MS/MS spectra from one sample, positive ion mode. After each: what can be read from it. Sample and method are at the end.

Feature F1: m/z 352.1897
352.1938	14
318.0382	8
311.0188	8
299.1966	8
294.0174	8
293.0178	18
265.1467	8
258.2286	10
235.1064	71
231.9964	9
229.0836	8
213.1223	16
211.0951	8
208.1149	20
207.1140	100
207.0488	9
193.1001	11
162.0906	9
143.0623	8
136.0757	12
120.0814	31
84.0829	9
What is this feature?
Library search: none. Formula: undetermined. By mass alone: 120.0814 C8H10N+. Commonly read as 120.0814 (phenylalanine immonium), though other structures fit. RT = 135 s

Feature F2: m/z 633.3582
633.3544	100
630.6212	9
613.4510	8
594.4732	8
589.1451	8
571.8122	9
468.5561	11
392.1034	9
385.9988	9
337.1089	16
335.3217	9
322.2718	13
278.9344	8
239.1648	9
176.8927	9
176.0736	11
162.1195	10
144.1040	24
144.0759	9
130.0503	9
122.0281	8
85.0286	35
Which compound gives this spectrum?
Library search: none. Formula: undetermined. By mass alone: 144.1040 C7H14NO2+, 144.0759 C5H10N3O2+. RT = 329 s

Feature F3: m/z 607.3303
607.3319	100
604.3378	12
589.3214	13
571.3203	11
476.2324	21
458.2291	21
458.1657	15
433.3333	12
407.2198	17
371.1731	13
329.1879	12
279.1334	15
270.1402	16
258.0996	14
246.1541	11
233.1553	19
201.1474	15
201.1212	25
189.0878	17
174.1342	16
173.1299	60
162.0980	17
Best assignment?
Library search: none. Formula: undetermined. Precursor loses H2O to 589.3214. RT = 148 s

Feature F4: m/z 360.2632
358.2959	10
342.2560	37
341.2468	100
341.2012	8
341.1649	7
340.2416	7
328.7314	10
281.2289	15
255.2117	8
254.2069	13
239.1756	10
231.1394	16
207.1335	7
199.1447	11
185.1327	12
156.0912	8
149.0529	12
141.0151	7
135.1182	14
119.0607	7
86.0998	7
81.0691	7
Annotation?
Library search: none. Tentative formulas, best first: C21H34N3O2+ (score 0.30, explains 67%). Precursor loses H2O to 342.2560. By mass alone: 135.1182 C10H15+. RT = 252 s

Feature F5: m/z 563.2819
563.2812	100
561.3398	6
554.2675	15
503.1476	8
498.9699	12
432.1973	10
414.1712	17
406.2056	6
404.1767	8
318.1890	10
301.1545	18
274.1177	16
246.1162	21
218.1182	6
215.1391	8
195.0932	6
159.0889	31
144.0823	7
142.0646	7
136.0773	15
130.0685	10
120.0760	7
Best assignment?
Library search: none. Formula: undetermined. By mass alone: 144.0823 C10H10N+. RT = 188 s

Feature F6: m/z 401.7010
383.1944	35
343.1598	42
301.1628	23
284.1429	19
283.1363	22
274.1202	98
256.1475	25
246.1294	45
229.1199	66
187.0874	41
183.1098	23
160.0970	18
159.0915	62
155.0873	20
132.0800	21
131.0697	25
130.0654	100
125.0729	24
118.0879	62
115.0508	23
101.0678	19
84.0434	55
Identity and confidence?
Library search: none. Formula: undetermined. By mass alone: 125.0729 C6H9N2O+, 118.0879 C5H12NO2+. RT = 209 s

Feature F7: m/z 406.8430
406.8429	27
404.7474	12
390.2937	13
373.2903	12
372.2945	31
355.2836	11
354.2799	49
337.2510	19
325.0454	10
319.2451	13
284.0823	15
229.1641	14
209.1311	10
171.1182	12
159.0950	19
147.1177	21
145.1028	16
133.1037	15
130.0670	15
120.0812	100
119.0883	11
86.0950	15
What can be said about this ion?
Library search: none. Formula: undetermined. By mass alone: 171.1182 C13H15+, 147.1177 C11H15+. RT = 215 s

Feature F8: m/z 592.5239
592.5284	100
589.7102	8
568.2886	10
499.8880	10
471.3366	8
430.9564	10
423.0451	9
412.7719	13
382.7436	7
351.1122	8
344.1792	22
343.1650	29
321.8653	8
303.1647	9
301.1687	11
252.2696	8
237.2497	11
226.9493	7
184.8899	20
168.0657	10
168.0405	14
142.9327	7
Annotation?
Best ion formula, uncertain: C35H71NNaO4+. Another ion of the same compound would help confirm this. RT = 513 s

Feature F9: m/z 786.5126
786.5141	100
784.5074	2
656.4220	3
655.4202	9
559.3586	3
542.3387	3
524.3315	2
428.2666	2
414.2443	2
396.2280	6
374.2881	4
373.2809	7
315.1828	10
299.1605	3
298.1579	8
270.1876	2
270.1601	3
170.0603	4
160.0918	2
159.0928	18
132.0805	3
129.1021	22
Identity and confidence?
Best ion formula, uncertain: C41H68N7O8+. Estimated probability 0.51. RT = 286 s.
Peaks:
- 786.5141 C41H68N7O8+ (precursor)
- 559.3586 C29H47N6O5+
- 542.3387 C29H44N5O5+
- 524.3315 C27H46N3O7+
- 373.2809 C18H37N4O4+
- 170.0603 C11H8NO+
- 159.0928 C10H11N2+
- 132.0805 C9H10N+
- 129.1021 C6H13N2O+

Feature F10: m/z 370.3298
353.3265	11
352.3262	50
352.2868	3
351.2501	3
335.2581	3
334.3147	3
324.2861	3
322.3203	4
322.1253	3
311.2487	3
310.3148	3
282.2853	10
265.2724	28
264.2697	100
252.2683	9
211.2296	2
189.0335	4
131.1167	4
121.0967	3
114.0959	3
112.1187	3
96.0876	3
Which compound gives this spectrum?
Best ion formula, uncertain: C22H44NO3+. Estimated probability 0.59. RT = 402 s.
Peaks:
- 264.2697 C18H34N+
- 252.2683 C17H34N+

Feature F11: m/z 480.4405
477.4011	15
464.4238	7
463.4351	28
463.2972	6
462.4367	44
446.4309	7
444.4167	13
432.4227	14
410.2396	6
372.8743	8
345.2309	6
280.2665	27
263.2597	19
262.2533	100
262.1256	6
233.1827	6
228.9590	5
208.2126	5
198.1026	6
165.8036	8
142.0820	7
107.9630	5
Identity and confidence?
A weak lead: Cer 30:2;O2, C30H57NO3, [M+H]+. This scan alone may not settle the call. Estimated probability 0.62. RT = 495 s.
Peaks:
- 462.4367 C30H56NO2+ (loss of H2O)
- 432.4227 C29H54NO+ (loss of CH4O2)
- 280.2665 C18H34NO+
- 262.2533 C18H32N+

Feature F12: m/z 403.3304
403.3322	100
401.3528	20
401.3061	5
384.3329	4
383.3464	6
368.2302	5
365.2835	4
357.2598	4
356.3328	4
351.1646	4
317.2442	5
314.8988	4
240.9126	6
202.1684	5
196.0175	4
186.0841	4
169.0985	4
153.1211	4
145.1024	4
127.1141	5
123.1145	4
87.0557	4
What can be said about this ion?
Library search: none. Formula: undetermined. By mass alone: 145.1024 C11H13+, 87.0557 C3H7N2O+. RT = 392 s

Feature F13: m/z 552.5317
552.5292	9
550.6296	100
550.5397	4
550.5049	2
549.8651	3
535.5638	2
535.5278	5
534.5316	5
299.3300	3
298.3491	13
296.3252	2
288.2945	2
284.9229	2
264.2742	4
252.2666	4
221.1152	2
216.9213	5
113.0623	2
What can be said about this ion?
Best ion formula, uncertain: C35H70NO3+. This scan alone may not settle the call. Some main peaks are unassigned, so the spectrum may be mixed. RT = 580 s

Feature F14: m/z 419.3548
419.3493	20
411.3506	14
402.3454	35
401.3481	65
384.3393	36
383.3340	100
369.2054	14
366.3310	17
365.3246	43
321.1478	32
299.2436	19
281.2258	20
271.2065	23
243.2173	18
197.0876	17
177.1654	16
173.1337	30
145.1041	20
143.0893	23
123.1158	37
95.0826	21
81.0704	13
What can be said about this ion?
Best ion formula, uncertain: C27H47O3+. RT = 361 s

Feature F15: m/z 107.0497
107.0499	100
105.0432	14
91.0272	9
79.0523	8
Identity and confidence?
Best ion formula, uncertain: C7H7O+. RT = 81 s

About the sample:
Organism or sample type: Homo sapiens
Acquired on: impact
Sample metadata: material: feces; clinical group: healthy; time: day 12; method: C18 reverse phase, ESI positive, Maxis Impact HD; extract: ethanol-water (9:1)
Title: Malawi Legume Study
